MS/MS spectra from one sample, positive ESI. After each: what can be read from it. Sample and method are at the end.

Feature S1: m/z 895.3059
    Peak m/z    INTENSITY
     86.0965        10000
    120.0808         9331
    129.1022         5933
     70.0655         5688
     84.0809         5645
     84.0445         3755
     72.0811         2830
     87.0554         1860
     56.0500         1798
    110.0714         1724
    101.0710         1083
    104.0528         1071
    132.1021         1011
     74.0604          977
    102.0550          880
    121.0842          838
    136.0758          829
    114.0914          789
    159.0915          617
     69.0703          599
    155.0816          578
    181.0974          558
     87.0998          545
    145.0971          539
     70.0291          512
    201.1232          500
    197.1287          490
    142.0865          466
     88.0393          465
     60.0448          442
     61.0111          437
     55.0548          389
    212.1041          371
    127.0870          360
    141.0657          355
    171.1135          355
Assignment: By mass alone: 159.0915 C10H11N2+, 155.0816 C7H11N2O2+, 145.0971 C6H13N2O2+, 136.0758 C8H10NO+, 132.1021 C6H14NO2+, 129.1022 C6H13N2O+, 120.0808 C8H10N+, 114.0914 C6H12NO+, 110.0714 C5H8N3+, 102.0550 C4H8NO2+, 101.0710 C4H9N2O+, 87.0554 C3H7N2O+, 86.0965 C5H12N+, 84.0809 C5H10N+, 84.0445 C4H6NO+, 74.0604 C3H8NO+, 72.0811 C4H10N+, 70.0655 C4H8N+, 70.0291 C3H4NO+, 69.0703 C5H9+, 56.0500 C3H6N+. It comes off at 4.1 min.

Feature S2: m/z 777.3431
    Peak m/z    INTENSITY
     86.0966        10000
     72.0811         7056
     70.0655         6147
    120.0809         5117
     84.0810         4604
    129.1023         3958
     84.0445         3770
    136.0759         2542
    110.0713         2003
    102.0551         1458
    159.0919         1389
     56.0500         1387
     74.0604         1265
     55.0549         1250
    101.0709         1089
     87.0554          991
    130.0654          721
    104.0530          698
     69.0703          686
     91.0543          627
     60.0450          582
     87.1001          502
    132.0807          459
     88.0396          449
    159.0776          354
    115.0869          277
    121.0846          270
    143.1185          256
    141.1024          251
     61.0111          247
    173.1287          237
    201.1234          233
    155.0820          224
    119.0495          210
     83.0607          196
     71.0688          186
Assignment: By mass alone: 159.0919 C10H11N2+, 136.0759 C8H10NO+, 130.0654 C9H8N+, 129.1023 C6H13N2O+, 120.0809 C8H10N+, 110.0713 C5H8N3+, 102.0551 C4H8NO2+, 101.0709 C4H9N2O+, 91.0543 C7H7+, 87.0554 C3H7N2O+, 86.0966 C5H12N+, 84.0810 C5H10N+, 84.0445 C4H6NO+, 74.0604 C3H8NO+, 72.0811 C4H10N+, 70.0655 C4H8N+, 69.0703 C5H9+, 60.0450 C2H6NO+, 56.0500 C3H6N+, 55.0549 C4H7+. It comes off at 4.7 min.

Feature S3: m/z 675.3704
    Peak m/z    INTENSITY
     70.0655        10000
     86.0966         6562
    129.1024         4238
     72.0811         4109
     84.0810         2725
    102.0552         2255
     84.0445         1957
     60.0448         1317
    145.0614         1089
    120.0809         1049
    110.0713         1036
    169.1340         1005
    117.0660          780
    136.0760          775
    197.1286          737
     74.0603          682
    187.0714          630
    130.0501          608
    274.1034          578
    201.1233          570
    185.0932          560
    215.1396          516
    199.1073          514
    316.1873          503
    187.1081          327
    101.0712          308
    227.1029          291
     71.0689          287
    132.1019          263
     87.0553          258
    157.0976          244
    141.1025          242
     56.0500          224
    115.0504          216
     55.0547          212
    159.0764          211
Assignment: By mass alone: 169.1340 C9H17N2O+, 136.0760 C8H10NO+, 130.0501 C5H8NO3+, 129.1024 C6H13N2O+, 120.0809 C8H10N+, 117.0660 C4H9N2O2+, 110.0713 C5H8N3+, 102.0552 C4H8NO2+, 86.0966 C5H12N+, 84.0810 C5H10N+, 84.0445 C4H6NO+, 74.0603 C3H8NO+, 72.0811 C4H10N+, 70.0655 C4H8N+, 60.0448 C2H6NO+. It comes off at 3.3 min.

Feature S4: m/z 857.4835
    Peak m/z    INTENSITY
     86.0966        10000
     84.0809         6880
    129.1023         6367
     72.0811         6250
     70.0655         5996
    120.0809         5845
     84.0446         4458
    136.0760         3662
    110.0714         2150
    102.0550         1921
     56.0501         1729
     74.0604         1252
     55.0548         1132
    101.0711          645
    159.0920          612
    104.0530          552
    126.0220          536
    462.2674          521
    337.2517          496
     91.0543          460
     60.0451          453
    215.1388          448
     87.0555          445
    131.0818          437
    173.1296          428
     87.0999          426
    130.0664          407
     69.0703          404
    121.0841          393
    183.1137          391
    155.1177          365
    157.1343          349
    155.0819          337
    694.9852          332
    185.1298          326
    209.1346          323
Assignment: By mass alone: 159.0920 C10H11N2+, 136.0760 C8H10NO+, 129.1023 C6H13N2O+, 120.0809 C8H10N+, 110.0714 C5H8N3+, 102.0550 C4H8NO2+, 101.0711 C4H9N2O+, 86.0966 C5H12N+, 84.0809 C5H10N+, 84.0446 C4H6NO+, 74.0604 C3H8NO+, 72.0811 C4H10N+, 70.0655 C4H8N+, 56.0501 C3H6N+, 55.0548 C4H7+. It comes off at 4.2 min.

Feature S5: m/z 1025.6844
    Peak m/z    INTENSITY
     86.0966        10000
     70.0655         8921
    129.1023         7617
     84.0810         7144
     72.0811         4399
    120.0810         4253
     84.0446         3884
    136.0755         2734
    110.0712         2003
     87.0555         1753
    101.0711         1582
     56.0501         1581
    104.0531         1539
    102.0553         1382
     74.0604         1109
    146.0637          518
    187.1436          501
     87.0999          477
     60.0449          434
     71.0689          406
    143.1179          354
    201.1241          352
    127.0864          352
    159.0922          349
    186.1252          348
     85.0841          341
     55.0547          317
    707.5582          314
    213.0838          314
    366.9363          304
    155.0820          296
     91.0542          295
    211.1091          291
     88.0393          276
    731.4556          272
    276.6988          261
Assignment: By mass alone: 129.1023 C6H13N2O+, 120.0810 C8H10N+, 110.0712 C5H8N3+, 102.0553 C4H8NO2+, 101.0711 C4H9N2O+, 87.0555 C3H7N2O+, 86.0966 C5H12N+, 84.0810 C5H10N+, 84.0446 C4H6NO+, 74.0604 C3H8NO+, 72.0811 C4H10N+, 70.0655 C4H8N+, 56.0501 C3H6N+. It comes off at 4.0 min.

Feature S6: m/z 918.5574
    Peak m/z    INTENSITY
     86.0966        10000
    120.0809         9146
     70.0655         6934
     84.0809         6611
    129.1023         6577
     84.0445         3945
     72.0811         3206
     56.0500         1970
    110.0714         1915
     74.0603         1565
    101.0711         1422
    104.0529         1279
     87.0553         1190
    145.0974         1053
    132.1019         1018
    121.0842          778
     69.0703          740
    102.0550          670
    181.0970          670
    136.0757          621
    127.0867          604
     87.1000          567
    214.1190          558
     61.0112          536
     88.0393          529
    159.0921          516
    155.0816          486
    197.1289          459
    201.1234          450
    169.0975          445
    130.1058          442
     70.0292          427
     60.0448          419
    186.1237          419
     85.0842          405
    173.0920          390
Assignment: By mass alone: 159.0921 C10H11N2+, 145.0974 C6H13N2O2+, 136.0757 C8H10NO+, 132.1019 C6H14NO2+, 129.1023 C6H13N2O+, 127.0867 C6H11N2O+, 120.0809 C8H10N+, 110.0714 C5H8N3+, 102.0550 C4H8NO2+, 101.0711 C4H9N2O+, 88.0393 C3H6NO2+, 87.0553 C3H7N2O+, 86.0966 C5H12N+, 84.0809 C5H10N+, 84.0445 C4H6NO+, 74.0603 C3H8NO+, 72.0811 C4H10N+, 70.0655 C4H8N+, 69.0703 C5H9+, 56.0500 C3H6N+. It comes off at 4.0 min.

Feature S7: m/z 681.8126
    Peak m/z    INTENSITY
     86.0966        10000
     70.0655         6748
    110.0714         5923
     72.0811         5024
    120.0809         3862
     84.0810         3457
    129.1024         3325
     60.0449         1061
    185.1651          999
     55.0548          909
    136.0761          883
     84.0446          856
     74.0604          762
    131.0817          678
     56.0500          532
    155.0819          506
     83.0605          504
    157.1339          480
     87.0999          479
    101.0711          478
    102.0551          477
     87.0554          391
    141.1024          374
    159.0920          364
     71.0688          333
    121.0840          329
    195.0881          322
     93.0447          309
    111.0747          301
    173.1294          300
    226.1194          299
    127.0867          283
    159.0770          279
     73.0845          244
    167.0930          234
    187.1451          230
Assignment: By mass alone: 155.0819 C7H11N2O2+, 136.0761 C8H10NO+, 131.0817 C5H11N2O2+, 129.1024 C6H13N2O+, 120.0809 C8H10N+, 110.0714 C5H8N3+, 86.0966 C5H12N+, 84.0810 C5H10N+, 84.0446 C4H6NO+, 83.0605 C4H7N2+, 74.0604 C3H8NO+, 72.0811 C4H10N+, 70.0655 C4H8N+, 60.0449 C2H6NO+, 56.0500 C3H6N+, 55.0548 C4H7+. It comes off at 4.4 min.

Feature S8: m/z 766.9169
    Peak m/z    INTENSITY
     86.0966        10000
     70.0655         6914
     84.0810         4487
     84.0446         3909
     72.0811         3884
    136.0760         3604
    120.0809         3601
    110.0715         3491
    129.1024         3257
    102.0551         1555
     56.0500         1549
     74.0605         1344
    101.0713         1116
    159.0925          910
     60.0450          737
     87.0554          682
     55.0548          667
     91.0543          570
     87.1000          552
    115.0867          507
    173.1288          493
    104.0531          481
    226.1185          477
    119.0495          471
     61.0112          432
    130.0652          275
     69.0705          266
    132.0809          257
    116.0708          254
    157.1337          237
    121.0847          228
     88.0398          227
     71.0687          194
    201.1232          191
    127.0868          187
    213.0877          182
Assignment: By mass alone: 136.0760 C8H10NO+, 129.1024 C6H13N2O+, 120.0809 C8H10N+, 115.0867 C5H11N2O+, 110.0715 C5H8N3+, 102.0551 C4H8NO2+, 101.0713 C4H9N2O+, 91.0543 C7H7+, 87.0554 C3H7N2O+, 86.0966 C5H12N+, 84.0810 C5H10N+, 84.0446 C4H6NO+, 74.0605 C3H8NO+, 72.0811 C4H10N+, 70.0655 C4H8N+, 60.0450 C2H6NO+, 56.0500 C3H6N+, 55.0548 C4H7+. It comes off at 4.5 min.

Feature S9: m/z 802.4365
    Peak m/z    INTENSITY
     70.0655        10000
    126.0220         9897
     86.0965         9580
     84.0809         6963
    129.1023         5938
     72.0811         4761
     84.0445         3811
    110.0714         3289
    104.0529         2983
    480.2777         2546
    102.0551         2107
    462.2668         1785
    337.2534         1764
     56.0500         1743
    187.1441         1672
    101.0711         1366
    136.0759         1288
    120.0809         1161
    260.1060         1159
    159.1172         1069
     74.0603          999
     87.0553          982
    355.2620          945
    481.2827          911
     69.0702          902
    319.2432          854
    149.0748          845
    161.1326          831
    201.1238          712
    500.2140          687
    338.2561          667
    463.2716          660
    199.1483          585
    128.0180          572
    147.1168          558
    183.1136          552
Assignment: By mass alone: 161.1326 C12H17+, 159.1172 C12H15+, 147.1168 C11H15+, 136.0759 C8H10NO+, 129.1023 C6H13N2O+, 120.0809 C8H10N+, 110.0714 C5H8N3+, 102.0551 C4H8NO2+, 101.0711 C4H9N2O+, 87.0553 C3H7N2O+, 86.0965 C5H12N+, 84.0809 C5H10N+, 84.0445 C4H6NO+, 74.0603 C3H8NO+, 72.0811 C4H10N+, 70.0655 C4H8N+, 69.0702 C5H9+, 56.0500 C3H6N+. It comes off at 3.7 min.

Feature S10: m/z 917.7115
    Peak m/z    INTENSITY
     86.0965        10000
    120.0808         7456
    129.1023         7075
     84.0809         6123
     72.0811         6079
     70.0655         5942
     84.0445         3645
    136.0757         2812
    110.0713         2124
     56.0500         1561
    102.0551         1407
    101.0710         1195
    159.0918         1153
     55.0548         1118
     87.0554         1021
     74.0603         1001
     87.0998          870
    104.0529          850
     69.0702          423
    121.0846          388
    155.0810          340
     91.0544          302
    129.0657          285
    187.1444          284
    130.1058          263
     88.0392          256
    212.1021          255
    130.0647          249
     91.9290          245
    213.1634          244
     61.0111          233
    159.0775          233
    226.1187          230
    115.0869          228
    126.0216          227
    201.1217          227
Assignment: By mass alone: 159.0918 C10H11N2+, 136.0757 C8H10NO+, 129.1023 C6H13N2O+, 120.0808 C8H10N+, 110.0713 C5H8N3+, 102.0551 C4H8NO2+, 101.0710 C4H9N2O+, 87.0554 C3H7N2O+, 86.0965 C5H12N+, 84.0809 C5H10N+, 84.0445 C4H6NO+, 74.0603 C3H8NO+, 72.0811 C4H10N+, 70.0655 C4H8N+, 56.0500 C3H6N+, 55.0548 C4H7+. It comes off at 4.1 min.

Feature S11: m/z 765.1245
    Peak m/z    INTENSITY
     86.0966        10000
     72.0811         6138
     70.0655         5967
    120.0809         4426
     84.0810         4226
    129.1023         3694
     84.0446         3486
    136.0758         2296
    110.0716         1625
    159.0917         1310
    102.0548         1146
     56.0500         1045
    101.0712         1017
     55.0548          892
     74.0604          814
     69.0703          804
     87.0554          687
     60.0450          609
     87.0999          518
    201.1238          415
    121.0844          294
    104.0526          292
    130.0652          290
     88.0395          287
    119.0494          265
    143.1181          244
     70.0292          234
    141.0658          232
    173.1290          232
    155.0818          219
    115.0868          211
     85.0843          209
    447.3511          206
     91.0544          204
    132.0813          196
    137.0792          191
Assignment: By mass alone: 159.0917 C10H11N2+, 136.0758 C8H10NO+, 129.1023 C6H13N2O+, 120.0809 C8H10N+, 102.0548 C4H8NO2+, 101.0712 C4H9N2O+, 87.0554 C3H7N2O+, 86.0966 C5H12N+, 84.0810 C5H10N+, 84.0446 C4H6NO+, 74.0604 C3H8NO+, 72.0811 C4H10N+, 70.0655 C4H8N+, 69.0703 C5H9+, 60.0450 C2H6NO+, 56.0500 C3H6N+, 55.0548 C4H7+. It comes off at 4.7 min.

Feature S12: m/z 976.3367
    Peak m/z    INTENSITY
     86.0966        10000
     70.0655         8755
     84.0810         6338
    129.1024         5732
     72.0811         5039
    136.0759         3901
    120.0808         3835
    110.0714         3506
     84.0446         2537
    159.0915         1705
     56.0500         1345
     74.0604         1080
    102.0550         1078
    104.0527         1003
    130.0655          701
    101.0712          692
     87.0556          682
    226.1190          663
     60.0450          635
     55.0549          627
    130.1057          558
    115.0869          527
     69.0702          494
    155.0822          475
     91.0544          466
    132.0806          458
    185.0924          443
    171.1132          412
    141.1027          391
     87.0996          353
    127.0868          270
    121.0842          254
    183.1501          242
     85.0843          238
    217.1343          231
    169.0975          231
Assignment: By mass alone: 159.0915 C10H11N2+, 136.0759 C8H10NO+, 130.0655 C9H8N+, 129.1024 C6H13N2O+, 120.0808 C8H10N+, 115.0869 C5H11N2O+, 110.0714 C5H8N3+, 102.0550 C4H8NO2+, 101.0712 C4H9N2O+, 87.0556 C3H7N2O+, 86.0966 C5H12N+, 84.0810 C5H10N+, 84.0446 C4H6NO+, 74.0604 C3H8NO+, 72.0811 C4H10N+, 70.0655 C4H8N+, 60.0450 C2H6NO+, 56.0500 C3H6N+, 55.0549 C4H7+. It comes off at 4.4 min.

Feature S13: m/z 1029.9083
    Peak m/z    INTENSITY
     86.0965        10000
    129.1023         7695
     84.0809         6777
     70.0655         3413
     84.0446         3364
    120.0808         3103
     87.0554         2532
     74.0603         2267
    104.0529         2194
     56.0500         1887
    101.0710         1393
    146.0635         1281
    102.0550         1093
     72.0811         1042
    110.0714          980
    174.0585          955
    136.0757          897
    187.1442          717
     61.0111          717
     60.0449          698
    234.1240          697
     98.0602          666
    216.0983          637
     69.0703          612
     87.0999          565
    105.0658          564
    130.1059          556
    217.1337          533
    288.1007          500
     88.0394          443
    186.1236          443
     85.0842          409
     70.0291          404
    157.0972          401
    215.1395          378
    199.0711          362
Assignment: By mass alone: 136.0757 C8H10NO+, 129.1023 C6H13N2O+, 120.0808 C8H10N+, 110.0714 C5H8N3+, 105.0658 C3H9N2O2+, 102.0550 C4H8NO2+, 101.0710 C4H9N2O+, 98.0602 C5H8NO+, 87.0554 C3H7N2O+, 86.0965 C5H12N+, 84.0809 C5H10N+, 84.0446 C4H6NO+, 74.0603 C3H8NO+, 72.0811 C4H10N+, 70.0655 C4H8N+, 69.0703 C5H9+, 60.0449 C2H6NO+, 56.0500 C3H6N+. It comes off at 4.0 min.

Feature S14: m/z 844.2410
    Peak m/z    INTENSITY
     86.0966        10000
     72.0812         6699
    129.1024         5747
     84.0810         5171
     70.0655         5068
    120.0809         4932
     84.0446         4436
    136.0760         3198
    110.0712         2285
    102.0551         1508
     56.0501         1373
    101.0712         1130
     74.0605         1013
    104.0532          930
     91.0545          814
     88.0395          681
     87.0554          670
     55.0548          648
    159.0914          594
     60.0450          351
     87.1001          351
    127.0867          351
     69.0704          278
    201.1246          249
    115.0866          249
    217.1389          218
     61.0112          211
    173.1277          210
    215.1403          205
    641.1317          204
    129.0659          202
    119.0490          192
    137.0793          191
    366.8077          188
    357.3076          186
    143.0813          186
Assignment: By mass alone: 159.0914 C10H11N2+, 136.0760 C8H10NO+, 129.1024 C6H13N2O+, 120.0809 C8H10N+, 110.0712 C5H8N3+, 102.0551 C4H8NO2+, 101.0712 C4H9N2O+, 91.0545 C7H7+, 88.0395 C3H6NO2+, 87.0554 C3H7N2O+, 86.0966 C5H12N+, 84.0810 C5H10N+, 84.0446 C4H6NO+, 74.0605 C3H8NO+, 72.0812 C4H10N+, 70.0655 C4H8N+, 56.0501 C3H6N+, 55.0548 C4H7+. It comes off at 4.3 min.

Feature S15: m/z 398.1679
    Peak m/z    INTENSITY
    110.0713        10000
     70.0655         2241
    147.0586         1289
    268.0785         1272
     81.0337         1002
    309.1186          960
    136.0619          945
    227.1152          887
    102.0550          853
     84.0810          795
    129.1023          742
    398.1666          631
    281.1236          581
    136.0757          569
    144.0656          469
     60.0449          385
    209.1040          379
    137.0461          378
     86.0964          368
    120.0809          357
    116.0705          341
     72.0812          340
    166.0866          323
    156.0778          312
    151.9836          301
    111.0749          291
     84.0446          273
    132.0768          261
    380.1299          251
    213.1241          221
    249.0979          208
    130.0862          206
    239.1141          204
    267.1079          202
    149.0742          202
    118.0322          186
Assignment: By mass alone: 136.0757 C8H10NO+, 136.0619 C5H6N5+, 129.1023 C6H13N2O+, 110.0713 C5H8N3+, 102.0550 C4H8NO2+, 84.0810 C5H10N+, 81.0337 C5H5O+, 70.0655 C4H8N+. It comes off at 0.4 min.
